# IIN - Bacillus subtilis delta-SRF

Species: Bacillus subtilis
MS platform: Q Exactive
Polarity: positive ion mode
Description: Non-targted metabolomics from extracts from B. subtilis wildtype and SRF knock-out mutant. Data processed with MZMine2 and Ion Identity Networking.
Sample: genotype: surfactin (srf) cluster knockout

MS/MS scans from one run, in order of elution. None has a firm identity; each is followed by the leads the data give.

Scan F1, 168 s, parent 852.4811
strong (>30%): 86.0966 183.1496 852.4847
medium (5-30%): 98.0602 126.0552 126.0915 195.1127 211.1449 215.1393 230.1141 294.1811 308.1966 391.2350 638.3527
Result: Small ions: 86.0966 C5H12N+. Commonly read as 86.0966 (leucine or isoleucine immonium), though other structures fit.

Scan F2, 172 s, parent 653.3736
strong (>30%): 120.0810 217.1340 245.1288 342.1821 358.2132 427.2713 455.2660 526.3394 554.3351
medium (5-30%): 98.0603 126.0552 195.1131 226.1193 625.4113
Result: Small ions: 120.0810 C8H10N+. Commonly read as 120.0810 (phenylalanine immonium), though other structures fit.

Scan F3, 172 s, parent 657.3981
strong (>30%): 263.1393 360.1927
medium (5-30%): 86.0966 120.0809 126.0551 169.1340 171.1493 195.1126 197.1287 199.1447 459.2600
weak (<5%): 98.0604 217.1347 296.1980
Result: Likely CC(C)C(N)C(=O)NC(C(=O)NC(C(=O)N1CCCC1C(=O)N1CCCC1C(=O)NC(Cc1ccccc1)C(=O)O)C(C)C)C(C)C or a close isomer (C34H52N6O7, [M+H]+). Class: Polypeptides. Estimated probability 0.71.
Annotated peaks: 86.0966 C5H12N+; 98.0604 C5H8NO+; 120.0809 C8H10N+; 126.0551 C6H8NO2+; 169.1340 C9H17N2O+; 171.1493 C9H19N2O+; 195.1126 C10H15N2O2+; 197.1287 C10H17N2O2+; 199.1447 C10H19N2O2+; 263.1393 C14H19N2O3+; 360.1927 C19H26N3O4+
Possible structures for C34H52N6O7 [M+H]+ (probability): CC(C)C(N)C(=O)NC(C(=O)NC(C(=O)N1CCCC1C(=O)N1CCCC1C(=O)NC(Cc1ccccc1)C(=O)O)C(C)C)C(C)C, p=0.71; something else, p=0.29

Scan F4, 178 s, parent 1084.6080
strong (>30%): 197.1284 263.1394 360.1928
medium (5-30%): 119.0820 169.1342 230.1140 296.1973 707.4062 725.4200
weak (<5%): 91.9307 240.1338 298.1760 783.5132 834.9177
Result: Tentatively CC(C)C(NC(=O)C(NC(=O)C1CCCN1C(=O)C(NC(=O)C(CCC(N)=O)NC(=O)C(N)C(C)O)C(C)O)C(C)C)C(=O)NC(C(=O)N1CCCC1C(=O)N1CCCC1C(=O)NC(Cc1ccccc1)C(=O)O)C(C)C or a related isomer (C52H81N11O14, [M+H]+). Estimated probability 0.51.
Annotated peaks: 119.0820 C4H11N2O2+; 169.1342 C9H17N2O+; 197.1284 C10H17N2O2+; 263.1394 C14H19N2O3+
Possible structures for C52H81N11O14 [M+H]+ (probability): CC(C)C(NC(=O)C(NC(=O)C1CCCN1C(=O)C(NC(=O)C(CCC(N)=O)NC(=O)C(N)C(C)O)C(C)O)C(C)C)C(=O)NC(C(=O)N1CCCC1C(=O)N1CCCC1C(=O)NC(Cc1ccccc1)C(=O)O)C(C)C, p=0.35; something else, p=0.65

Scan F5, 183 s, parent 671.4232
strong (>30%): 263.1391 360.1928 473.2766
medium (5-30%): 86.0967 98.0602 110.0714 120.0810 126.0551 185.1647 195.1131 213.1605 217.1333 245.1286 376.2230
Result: Small ions: 120.0810 C8H10N+, 86.0967 C5H12N+. Commonly read as 120.0810 (phenylalanine immonium), though other structures fit.

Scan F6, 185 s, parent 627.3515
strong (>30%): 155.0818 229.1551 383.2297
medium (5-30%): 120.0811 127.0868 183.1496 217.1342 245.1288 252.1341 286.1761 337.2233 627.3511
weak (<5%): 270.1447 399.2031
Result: Likely Isoleucine, L-prolyl-phenylalanyl-prolylglycyl-prolyl-, CCC(C)C(NC(=O)C1CCCN1C(=O)CNC(=O)C1CCCN1C(=O)C(Cc1ccccc1)NC(=O)C1CCCN1)C(=O)O or a close isomer (C32H46N6O7, [M+H]+). Class: Polypeptides. Estimated probability 0.72.
Annotated peaks: 120.0811 C8H10N+; 127.0868 C6H11N2O+; 155.0818 C7H11N2O2+; 183.1496 C10H19N2O+; 217.1342 C13H17N2O+; 229.1551 C11H21N2O3+; 245.1288 C14H17N2O2+; 252.1341 C12H18N3O3+; 270.1447 C12H20N3O4+; 286.1761 C13H24N3O4+; 383.2297 C18H31N4O5+; 399.2031 C21H27N4O4+; 627.3511 C32H47N6O7+ precursor
Possible structures for C32H46N6O7 [M+H]+ (probability): Isoleucine, L-prolyl-phenylalanyl-prolylglycyl-prolyl-, CCC(C)C(NC(=O)C1CCCN1C(=O)CNC(=O)C1CCCN1C(=O)C(Cc1ccccc1)NC(=O)C1CCCN1)C(=O)O, p=0.72; CC(C)CC(NC(=O)C1CCCN1C(=O)CNC(=O)C1CCCN1C(=O)C(Cc1ccccc1)NC(=O)C1CCCN1)C(=O)O (in silico), p=0.03; something else, p=0.25

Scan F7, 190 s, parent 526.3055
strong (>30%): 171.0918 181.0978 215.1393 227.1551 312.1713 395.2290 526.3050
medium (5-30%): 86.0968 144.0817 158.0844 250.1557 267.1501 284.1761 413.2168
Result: Tentative composition C28H40N5O5+. Estimated probability 0.68.
Annotated peaks: 86.0968 C5H12N+; 144.0817 C10H10N+; 171.0918 C11H11N2+; 181.0978 C9H13N2O2+; 215.1393 C10H19N2O3+; 227.1551 C15H19N2+; 250.1557 C13H20N3O2+; 267.1501 C17H19N2O+; 284.1761 C17H22N3O+; 312.1713 C18H22N3O2+; 395.2290 C19H31N4O5+; 413.2168 C22H29N4O4+; 526.3050 C28H40N5O5+ precursor

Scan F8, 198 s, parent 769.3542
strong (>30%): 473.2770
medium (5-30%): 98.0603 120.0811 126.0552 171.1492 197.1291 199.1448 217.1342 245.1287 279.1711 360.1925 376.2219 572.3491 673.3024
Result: Likely formula C39H50N6O9 ([M+Na]+, ion C39H50N6NaO9+). Class: Polypeptides. This scan alone may not settle the call. Estimated probability 0.87.
Annotated peaks: 98.0603 C5H8NO+; 120.0811 C8H10N+; 126.0552 C6H8NO2+; 171.1492 C9H19N2O+; 217.1342 C13H17N2O+

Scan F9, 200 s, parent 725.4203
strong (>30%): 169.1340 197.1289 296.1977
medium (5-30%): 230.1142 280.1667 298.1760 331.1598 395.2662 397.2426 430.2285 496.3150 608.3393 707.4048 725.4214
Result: Likely formula C33H56N8O10 ([M+H]+, ion C33H57N8O10+). Class: Carboxylic acids and derivatives. Estimated probability 0.82.
Annotated peaks: 169.1340 C9H17N2O+; 197.1289 C10H17N2O2+; 280.1667 C14H22N3O3+; 296.1977 C15H26N3O3+; 707.4048 C33H55N8O9+ (loss of H2O); 725.4214 C33H57N8O10+ precursor

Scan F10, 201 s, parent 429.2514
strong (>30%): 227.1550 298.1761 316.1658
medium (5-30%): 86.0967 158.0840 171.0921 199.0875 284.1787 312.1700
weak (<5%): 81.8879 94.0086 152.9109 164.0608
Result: Likely formula C23H32N4O4 ([M+H]+, ion C23H33N4O4+). Estimated probability 0.80.
Annotated peaks: 86.0967 C5H12N+; 171.0921 C11H11N2+; 199.0875 C12H11N2O+; 227.1550 C15H19N2+; 298.1761 C14H24N3O4+; 312.1700 C18H22N3O2+; 316.1658 C17H22N3O3+

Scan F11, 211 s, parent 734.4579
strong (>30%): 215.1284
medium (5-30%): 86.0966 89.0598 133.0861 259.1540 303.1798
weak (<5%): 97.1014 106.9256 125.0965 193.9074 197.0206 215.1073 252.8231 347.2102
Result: Likely formula C33H64O16 ([M+NH4]+, ion C33H68NO16+). Estimated probability 0.86.
Annotated peaks: 89.0598 C4H9O2+; 97.1014 C7H13+; 133.0861 C6H13O3+; 215.1284 C11H19O4+; 259.1540 C13H23O5+; 303.1798 C15H27O6+

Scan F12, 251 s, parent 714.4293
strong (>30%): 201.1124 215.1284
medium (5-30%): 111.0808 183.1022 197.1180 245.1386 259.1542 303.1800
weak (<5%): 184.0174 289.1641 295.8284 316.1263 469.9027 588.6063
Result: Likely formula C33H60O15 ([M+NH4]+, ion C33H64NO15+). Class: Carboxylic acids and derivatives. Estimated probability 0.79.
Annotated peaks: 111.0808 C7H11O+; 183.1022 C10H15O3+; 197.1180 C11H17O3+; 201.1124 C10H17O4+; 215.1284 C11H19O4+; 245.1386 C12H21O5+; 259.1542 C13H23O5+; 289.1641 C14H25O6+; 303.1800 C15H27O6+; 316.1263 C10H22NO10+
Possible structures for C33H60O15 [M+NH4]+ (probability): O=C(O)CCCCCCCC(=O)OCCOCCOCCOCCOCCOCCOCCOCCOC(=O)CCCCCCC(=O)O (in silico), p=0.17; something else, p=0.83

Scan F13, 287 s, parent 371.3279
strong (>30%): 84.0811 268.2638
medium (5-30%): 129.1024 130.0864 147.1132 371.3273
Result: Ranked ion formulas (unconfirmed): C21H43N2O3+, score 0.66. Under C21H43N2O3+: fragment formulas: 268.2638 C17H34NO+, 147.1132 C6H15N2O2+, 130.0864 C6H12NO2+, 129.1024 C6H13N2O+, 84.0811 C5H10N+.

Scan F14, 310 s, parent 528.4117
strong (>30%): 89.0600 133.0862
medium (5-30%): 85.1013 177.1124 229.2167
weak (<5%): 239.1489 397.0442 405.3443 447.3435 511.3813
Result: Tentatively CCCCCCCCCCOCCOCCOCCOCCOCCOCCOCCOCCO or a related isomer (C26H54O9, [M+NH4]+). Class: Organooxygen compounds. Estimated probability 0.68.
Annotated peaks: 85.1013 C6H13+; 89.0600 C4H9O2+; 133.0862 C6H13O3+; 177.1124 C8H17O4+; 229.2167 C14H29O2+; 511.3813 C26H55O9+ (loss of NH3)
Possible structures for C26H54O9 [M+NH4]+ (probability): CCCCCCCCCCOCCOCCOCCOCCOCCOCCOCCOCCO, p=0.68; something else, p=0.32

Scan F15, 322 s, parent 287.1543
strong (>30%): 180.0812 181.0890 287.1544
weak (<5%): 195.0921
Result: Likely formula C20H18N2 ([M+H]+, ion C20H19N2+). Estimated probability 0.72.
Annotated peaks: 180.0812 C13H10N+; 195.0921 C13H11N2+ (loss of C7H8); 287.1544 C20H19N2+ precursor

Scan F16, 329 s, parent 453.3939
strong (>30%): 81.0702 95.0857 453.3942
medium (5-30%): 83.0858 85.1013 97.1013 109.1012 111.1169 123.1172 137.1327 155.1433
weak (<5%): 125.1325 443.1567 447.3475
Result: Tentative composition C28H53O4+.
Annotated peaks: 81.0702 C6H9+; 83.0858 C6H11+; 85.1013 C6H13+; 95.0857 C7H11+; 97.1013 C7H13+; 109.1012 C8H13+; 111.1169 C8H15+; 123.1172 C9H15+; 137.1327 C10H17+; 155.1433 C10H19O+; 453.3942 C28H53O4+ precursor

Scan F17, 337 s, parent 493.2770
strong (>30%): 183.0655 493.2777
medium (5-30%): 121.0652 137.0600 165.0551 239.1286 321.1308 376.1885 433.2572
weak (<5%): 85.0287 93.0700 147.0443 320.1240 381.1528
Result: Likely formula C25H42O8 ([M+Na]+, ion C25H42NaO8+). Estimated probability 0.78.
Annotated peaks: 85.0287 C4H5O2+; 93.0700 C7H9+; 121.0652 C8H9O+; 137.0600 C8H9O2+; 147.0443 C9H7O2+; 165.0551 C9H9O3+; 183.0655 C9H11O4+; 239.1286 C13H19O4+; 321.1308 C15H22NaO6+; 381.1528 C17H26NaO8+; 433.2572 C23H38NaO6+ (loss of C2H4O2); 493.2777 C25H42NaO8+ precursor

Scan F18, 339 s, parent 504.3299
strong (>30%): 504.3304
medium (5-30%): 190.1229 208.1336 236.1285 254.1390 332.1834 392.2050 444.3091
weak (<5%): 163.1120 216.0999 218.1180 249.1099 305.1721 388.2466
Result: Tentative composition C27H47NNaO6+. Estimated probability 0.61.
Annotated peaks: 163.1120 C11H15O+; 190.1229 C12H16NO+; 208.1336 C12H18NO2+; 216.0999 C11H15NNaO2+; 218.1180 C13H16NO2+; 236.1285 C13H18NO3+; 249.1099 C12H18NaO4+; 254.1390 C13H20NO4+; 305.1721 C16H26NaO4+; 332.1834 C17H27NNaO4+; 388.2466 C21H35NNaO4+; 392.2050 C19H31NNaO6+; 444.3091 C25H43NNaO4+ (loss of C2H4O2); 504.3304 C27H47NNaO6+ precursor

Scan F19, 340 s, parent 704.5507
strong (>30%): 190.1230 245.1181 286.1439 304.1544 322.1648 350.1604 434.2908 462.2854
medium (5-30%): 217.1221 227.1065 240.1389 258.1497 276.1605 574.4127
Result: Ranked ion formulas (unconfirmed): C42H74NO7+, score 0.24.

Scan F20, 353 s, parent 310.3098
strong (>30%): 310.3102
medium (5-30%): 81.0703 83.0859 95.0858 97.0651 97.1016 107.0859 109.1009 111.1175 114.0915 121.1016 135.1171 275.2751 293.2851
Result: Likely formula C20H39NO ([M+H]+, ion C20H40NO+). Estimated probability 0.81.
Annotated peaks: 81.0703 C6H9+; 83.0859 C6H11+; 95.0858 C7H11+; 97.0651 C6H9O+; 97.1016 C7H13+; 107.0859 C8H11+; 109.1009 C8H13+; 111.1175 C8H15+; 114.0915 C6H12NO+; 121.1016 C9H13+; 135.1171 C10H15+; 275.2751 C20H35+ (loss of H2O + NH3); 293.2851 C20H37O+ (loss of NH3); 310.3102 C20H40NO+ precursor

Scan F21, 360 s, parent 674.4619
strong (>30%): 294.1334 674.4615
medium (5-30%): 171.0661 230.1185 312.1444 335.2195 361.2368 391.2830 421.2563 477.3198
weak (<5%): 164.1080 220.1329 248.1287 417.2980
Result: Ranked ion formulas (unconfirmed): C39H64NO8+, score 0.18.

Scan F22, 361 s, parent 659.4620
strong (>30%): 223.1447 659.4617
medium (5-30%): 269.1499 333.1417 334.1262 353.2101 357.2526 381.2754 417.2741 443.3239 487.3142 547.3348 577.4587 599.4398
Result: Likely formula C36H64N2O7 ([M+Na]+, ion C36H64N2NaO7+). This scan alone may not settle the call. Estimated probability 0.81.
Annotated peaks: 487.3142 C26H44N2NaO5+; 547.3348 C28H48N2NaO7+; 599.4398 C34H60N2NaO5+ (loss of C2H4O2); 659.4617 C36H64N2NaO7+ precursor

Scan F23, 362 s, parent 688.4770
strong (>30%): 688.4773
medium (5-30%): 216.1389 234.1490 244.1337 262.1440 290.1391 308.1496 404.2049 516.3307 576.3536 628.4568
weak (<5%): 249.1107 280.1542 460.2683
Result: Mass differences fit C2H4O2 to 628.4568. Ranked ion formulas (unconfirmed): C40H66NO8+, score 0.16.

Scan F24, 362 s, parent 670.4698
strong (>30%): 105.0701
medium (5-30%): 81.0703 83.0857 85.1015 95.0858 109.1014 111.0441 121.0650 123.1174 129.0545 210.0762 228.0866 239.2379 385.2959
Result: Small ions: 123.1174 C9H15+, 109.1014 C8H13+, 105.0701 C8H9+, 95.0858 C7H11+, 85.1015 C6H13+, 83.0857 C6H11+, 81.0703 C6H9+. Ranked ion formulas (unconfirmed): C40H64NO7+, score 0.21.

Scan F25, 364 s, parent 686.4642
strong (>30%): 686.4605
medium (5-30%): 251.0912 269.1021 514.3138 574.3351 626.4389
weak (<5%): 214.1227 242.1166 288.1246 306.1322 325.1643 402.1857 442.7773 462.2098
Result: Mass differences fit C2H4O2 to 626.4389. Ranked ion formulas (unconfirmed): C40H64NO8+, score 0.20.

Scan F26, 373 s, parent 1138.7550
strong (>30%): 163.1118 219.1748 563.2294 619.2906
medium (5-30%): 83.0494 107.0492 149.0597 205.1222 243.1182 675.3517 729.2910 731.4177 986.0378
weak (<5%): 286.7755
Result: Tentative composition C69H104NO12+. Estimated probability 0.55.
Annotated peaks: 83.0494 C5H7O+; 107.0492 C7H7O+; 149.0597 C9H9O2+; 163.1118 C11H15O+; 205.1222 C13H17O2+; 219.1748 C15H23O+; 243.1182 C19H15+; 675.3517 C40H51O9+; 729.2910 C41H45O12+; 731.4177 C44H59O9+
Possible structures for C69H100O12 [M+NH4]+ (probability): CC(C)(C)c1cc(CCC(=O)OC(OC(=O)CCc2cc(C(C)(C)C)c(O)c(C(C)(C)C)c2)(OC(=O)CCc2cc(C(C)(C)C)c(O)c(C(C)(C)C)c2)OC(=O)CCc2cc(C(C)(C)C)c(O)c(C(C)(C)C)c2)cc(C(C)(C)C)c1O, p=0.11; CC(C)(C)c1cc(CCC(=O)OCC(COC(=O)CCc2cc(C(C)(C)C)c(O)c(C(C)(C)C)c2)(COC(=O)CCc2cc(C(C)(C)C)c(O)c(C(C)(C)C)c2)COC(=O)CCc2cc(C(C)(C)C)c(O)c(C(C)(C)C)c2)ccc1O, p=0.09; something else, p=0.80

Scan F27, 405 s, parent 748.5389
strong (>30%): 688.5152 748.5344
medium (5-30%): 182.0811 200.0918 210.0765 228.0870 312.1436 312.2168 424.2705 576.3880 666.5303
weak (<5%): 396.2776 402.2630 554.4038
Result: Tentative composition C41H75NNaO9+. Estimated probability 0.68.
Annotated peaks: 182.0811 C9H12NO3+; 200.0918 C9H14NO4+; 210.0765 C10H12NO4+; 228.0870 C10H14NO5+; 396.2776 C22H38NO5+; 576.3880 C31H55NNaO7+; 748.5344 C41H75NNaO9+ precursor

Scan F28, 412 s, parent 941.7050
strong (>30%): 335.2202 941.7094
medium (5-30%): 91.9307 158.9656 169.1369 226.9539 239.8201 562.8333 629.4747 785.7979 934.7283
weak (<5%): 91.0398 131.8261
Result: Likely formula C55H98O10 ([M+Na]+, ion C55H98NaO10+). This scan alone may not settle the call. Estimated probability 0.78.
Annotated peaks: 91.0398 C3H7O3+; 941.7094 C55H98NaO10+ precursor
